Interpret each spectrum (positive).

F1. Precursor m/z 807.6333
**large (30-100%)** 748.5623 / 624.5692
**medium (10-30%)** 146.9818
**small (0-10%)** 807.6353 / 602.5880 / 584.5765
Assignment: A weak lead: SM 40:2;O2, C45H89N2O6P, [M+Na]+. Confidence 0.51. Retention time: 1338 s.
Peak assignments: m/z 146.9818 C2H5NaO4P+; m/z 748.5623 C42H80NNaO6P+ (C3H9N lost); m/z 807.6353 C45H89N2NaO6P+ precursor

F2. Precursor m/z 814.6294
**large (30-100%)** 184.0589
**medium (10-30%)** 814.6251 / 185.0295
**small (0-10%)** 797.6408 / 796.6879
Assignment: The ion is C46H89NO8P+. A better scan would help confirm this. Retention time: 1341 s.

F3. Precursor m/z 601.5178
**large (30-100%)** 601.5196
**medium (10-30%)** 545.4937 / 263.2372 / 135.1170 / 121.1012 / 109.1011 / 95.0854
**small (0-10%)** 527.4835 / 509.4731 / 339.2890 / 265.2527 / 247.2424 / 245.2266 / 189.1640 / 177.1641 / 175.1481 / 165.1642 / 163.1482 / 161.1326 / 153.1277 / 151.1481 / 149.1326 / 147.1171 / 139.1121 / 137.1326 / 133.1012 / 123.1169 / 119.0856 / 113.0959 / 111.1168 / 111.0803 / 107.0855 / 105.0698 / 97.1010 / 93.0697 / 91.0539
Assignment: Best ion formula, uncertain: C39H69O4+. Confidence 0.85. Retention time: 1341 s.
Peak assignments: m/z 91.0539 C7H7+; m/z 93.0697 C7H9+; m/z 95.0854 C7H11+; m/z 97.1010 C7H13+; m/z 105.0698 C8H9+; m/z 107.0855 C8H11+; m/z 109.1011 C8H13+; m/z 111.0803 C7H11O+; m/z 111.1168 C8H15+; m/z 113.0959 C7H13O+; m/z 119.0856 C9H11+; m/z 121.1012 C9H13+; m/z 123.1169 C9H15+; m/z 133.1012 C10H13+; m/z 135.1170 C10H15+; m/z 137.1326 C10H17+; m/z 139.1121 C9H15O+; m/z 147.1171 C11H15+; m/z 149.1326 C11H17+; m/z 151.1481 C11H19+; m/z 153.1277 C10H17O+; m/z 161.1326 C12H17+; m/z 163.1482 C12H19+; m/z 165.1642 C12H21+; m/z 175.1481 C13H19+; m/z 177.1641 C13H21+; m/z 189.1640 C14H21+; m/z 245.2266 C18H29+; m/z 247.2424 C18H31+; m/z 263.2372 C18H31O+; m/z 265.2527 C18H33O+; m/z 339.2890 C21H39O3+; m/z 509.4731 C36H61O+ (C3H8O3 lost); m/z 527.4835 C36H63O2+ (C3H6O2 lost); m/z 545.4937 C36H65O3+ (C3H4O lost); m/z 601.5196 C39H69O4+ precursor

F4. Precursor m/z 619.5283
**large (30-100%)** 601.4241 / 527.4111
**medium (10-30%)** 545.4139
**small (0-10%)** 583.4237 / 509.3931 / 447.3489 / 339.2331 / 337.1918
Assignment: The ion is C39H71O5+. A better scan would help confirm this. Some main peaks are unassigned, so the spectrum may be mixed. Retention time: 1345 s.

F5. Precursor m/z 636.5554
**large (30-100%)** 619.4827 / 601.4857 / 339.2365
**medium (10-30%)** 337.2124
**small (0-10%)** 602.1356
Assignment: Best ion formula, uncertain: C39H74NO5+. A better scan would help confirm this. Some main peaks are unassigned, so the spectrum may be mixed. Retention time: 1349 s.

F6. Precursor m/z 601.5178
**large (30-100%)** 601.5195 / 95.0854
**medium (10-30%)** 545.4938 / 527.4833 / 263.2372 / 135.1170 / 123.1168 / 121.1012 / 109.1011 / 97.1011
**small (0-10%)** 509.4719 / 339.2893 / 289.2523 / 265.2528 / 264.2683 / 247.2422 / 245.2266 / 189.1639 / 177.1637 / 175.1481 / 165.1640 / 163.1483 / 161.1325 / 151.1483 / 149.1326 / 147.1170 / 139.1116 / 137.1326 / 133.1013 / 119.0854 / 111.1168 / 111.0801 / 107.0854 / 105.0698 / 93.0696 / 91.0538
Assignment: Ion C39H69O4+, likely [M+H-H2O]+ of C39H70O5; structure open. Confidence 0.85. Retention time: 1352 s.
Peak assignments: m/z 91.0538 C7H7+; m/z 93.0696 C7H9+; m/z 95.0854 C7H11+; m/z 97.1011 C7H13+; m/z 105.0698 C8H9+; m/z 107.0854 C8H11+; m/z 109.1011 C8H13+; m/z 111.0801 C7H11O+; m/z 111.1168 C8H15+; m/z 119.0854 C9H11+; m/z 121.1012 C9H13+; m/z 123.1168 C9H15+; m/z 133.1013 C10H13+; m/z 135.1170 C10H15+; m/z 137.1326 C10H17+; m/z 139.1116 C9H15O+; m/z 147.1170 C11H15+; m/z 149.1326 C11H17+; m/z 151.1483 C11H19+; m/z 161.1325 C12H17+; m/z 163.1483 C12H19+; m/z 165.1640 C12H21+; m/z 175.1481 C13H19+; m/z 177.1637 C13H21+; m/z 189.1639 C14H21+; m/z 245.2266 C18H29+; m/z 247.2422 C18H31+; m/z 263.2372 C18H31O+; m/z 265.2528 C18H33O+; m/z 289.2523 C20H33O+; m/z 339.2893 C21H39O3+; m/z 509.4719 C36H61O+ (C3H8O3 lost); m/z 527.4833 C36H63O2+ (C3H6O2 lost); m/z 545.4938 C36H65O3+ (C3H4O lost); m/z 601.5195 C39H69O4+ precursor

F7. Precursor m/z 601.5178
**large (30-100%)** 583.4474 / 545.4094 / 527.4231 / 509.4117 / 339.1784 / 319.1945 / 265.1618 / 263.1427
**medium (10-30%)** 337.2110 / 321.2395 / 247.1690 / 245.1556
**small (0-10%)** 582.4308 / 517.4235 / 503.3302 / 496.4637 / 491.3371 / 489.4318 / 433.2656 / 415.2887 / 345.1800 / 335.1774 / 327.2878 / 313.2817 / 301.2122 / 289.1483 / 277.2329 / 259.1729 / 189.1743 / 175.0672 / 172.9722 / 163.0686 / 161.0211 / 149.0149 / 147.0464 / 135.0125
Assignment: Best ion formula, uncertain: C39H69O4+. A better scan would help confirm this. Some main peaks are unassigned, so the spectrum may be mixed. Retention time: 1352 s.

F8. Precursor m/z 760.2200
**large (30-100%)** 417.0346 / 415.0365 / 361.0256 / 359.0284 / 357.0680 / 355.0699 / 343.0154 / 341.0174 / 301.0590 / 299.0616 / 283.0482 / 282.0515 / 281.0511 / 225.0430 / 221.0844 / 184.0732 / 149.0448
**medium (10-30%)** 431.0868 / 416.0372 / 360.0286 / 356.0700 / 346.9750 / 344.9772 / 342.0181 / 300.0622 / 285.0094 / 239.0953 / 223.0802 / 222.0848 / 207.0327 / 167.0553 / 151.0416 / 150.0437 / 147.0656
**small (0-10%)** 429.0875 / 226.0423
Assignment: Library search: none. No confident formula. By mass alone: 149.0448 C5H9O5+, 147.0656 C6H11O4+. Retention time: 1354 s.

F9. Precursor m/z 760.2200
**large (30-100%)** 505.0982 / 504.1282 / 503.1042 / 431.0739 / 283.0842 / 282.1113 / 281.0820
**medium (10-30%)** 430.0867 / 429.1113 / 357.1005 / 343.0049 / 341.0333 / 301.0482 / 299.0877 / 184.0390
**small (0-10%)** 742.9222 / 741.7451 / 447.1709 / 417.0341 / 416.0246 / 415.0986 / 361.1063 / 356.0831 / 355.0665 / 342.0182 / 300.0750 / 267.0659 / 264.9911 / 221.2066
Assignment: Likely siloxane background ion. A better scan would help confirm this. Confidence 0.93. Retention time: 1354 s.

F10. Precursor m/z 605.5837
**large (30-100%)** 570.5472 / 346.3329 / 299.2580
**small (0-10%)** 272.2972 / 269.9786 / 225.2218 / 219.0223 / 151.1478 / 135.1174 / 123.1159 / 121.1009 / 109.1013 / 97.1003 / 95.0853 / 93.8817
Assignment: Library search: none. No confident formula. Neutral losses: H2O + NH3 to 570.5472. By mass alone: 109.1013 C8H13+, 95.0853 C7H11+. Retention time: 1354 s.

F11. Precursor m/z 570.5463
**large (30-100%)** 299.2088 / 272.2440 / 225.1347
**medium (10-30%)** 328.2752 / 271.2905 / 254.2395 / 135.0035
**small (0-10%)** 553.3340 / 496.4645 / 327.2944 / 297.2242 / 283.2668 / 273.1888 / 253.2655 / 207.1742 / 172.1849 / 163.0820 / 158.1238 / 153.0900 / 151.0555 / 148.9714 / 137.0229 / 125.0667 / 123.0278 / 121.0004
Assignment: Best ion formula, uncertain: C35H72NO4+. A better scan would help confirm this. Retention time: 1355 s.

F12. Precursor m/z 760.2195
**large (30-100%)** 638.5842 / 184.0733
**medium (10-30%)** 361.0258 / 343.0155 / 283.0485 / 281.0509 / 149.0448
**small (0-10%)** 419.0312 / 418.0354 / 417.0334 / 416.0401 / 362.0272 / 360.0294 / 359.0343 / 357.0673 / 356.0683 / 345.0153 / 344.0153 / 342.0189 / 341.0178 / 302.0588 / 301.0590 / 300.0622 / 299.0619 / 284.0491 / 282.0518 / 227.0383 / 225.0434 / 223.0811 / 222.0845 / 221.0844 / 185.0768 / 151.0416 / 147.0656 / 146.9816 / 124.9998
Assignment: Likely siloxane background ion. A better scan would help confirm this. Confidence 0.93. Retention time: 1356 s.

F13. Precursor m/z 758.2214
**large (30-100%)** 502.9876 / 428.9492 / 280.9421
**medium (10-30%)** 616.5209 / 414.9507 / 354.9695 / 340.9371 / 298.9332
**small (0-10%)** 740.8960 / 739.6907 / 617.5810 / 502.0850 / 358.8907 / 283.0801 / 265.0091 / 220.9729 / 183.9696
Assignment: Likely siloxane background ion. A better scan would help confirm this. Confidence 0.93. Retention time: 1363 s.

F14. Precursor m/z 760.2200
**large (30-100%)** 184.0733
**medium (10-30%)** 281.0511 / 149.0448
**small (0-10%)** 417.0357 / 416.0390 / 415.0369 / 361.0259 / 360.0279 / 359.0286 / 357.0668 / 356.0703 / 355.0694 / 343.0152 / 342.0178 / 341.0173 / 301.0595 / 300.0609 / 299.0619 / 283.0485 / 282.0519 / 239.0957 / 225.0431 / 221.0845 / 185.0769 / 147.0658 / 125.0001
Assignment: Likely siloxane background ion. Confidence 0.95. Retention time: 1363 s.

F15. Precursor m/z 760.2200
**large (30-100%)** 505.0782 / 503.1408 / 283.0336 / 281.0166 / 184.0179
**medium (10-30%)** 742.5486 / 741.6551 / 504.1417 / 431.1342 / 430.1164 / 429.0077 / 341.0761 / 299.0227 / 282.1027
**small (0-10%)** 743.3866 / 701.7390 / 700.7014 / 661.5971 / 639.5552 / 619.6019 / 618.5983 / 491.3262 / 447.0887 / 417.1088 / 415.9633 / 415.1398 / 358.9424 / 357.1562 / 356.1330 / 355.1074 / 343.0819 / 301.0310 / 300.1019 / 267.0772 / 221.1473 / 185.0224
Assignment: Likely siloxane background ion. A better scan would help confirm this. Confidence 0.93. Retention time: 1364 s.

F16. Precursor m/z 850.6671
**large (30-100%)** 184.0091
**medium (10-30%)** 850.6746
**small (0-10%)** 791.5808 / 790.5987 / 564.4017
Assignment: Best ion formula, uncertain: C50H93NO7P+. A better scan would help confirm this. Retention time: 1368 s.

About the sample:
Instrument: LTQ Velos ETD
This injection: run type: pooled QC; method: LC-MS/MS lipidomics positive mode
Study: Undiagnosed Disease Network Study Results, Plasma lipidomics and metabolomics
